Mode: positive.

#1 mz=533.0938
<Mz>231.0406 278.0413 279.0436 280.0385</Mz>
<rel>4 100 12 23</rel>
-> Tentatively Imidacloprid, O=[N+]([O-])N=C1NCCN1Cc1ccc(Cl)nc1 (C9H10ClN5O2, [2M+Na]+). This ion alone may not settle the call. Estimated probability 0.57. RT 144 s.

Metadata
Species: Citrus sinensis
Acquired on: maXis 4G
Preparation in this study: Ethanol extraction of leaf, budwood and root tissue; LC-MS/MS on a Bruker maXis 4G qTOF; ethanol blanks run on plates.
Sample metadata: extract: ethanol; disease rating: 2.5; strain: Ruby Red scion; material: Roots; setting: orchard grove; genotype: rootstock 897 (Cleo x Flying Dragon Trifoliate)
Data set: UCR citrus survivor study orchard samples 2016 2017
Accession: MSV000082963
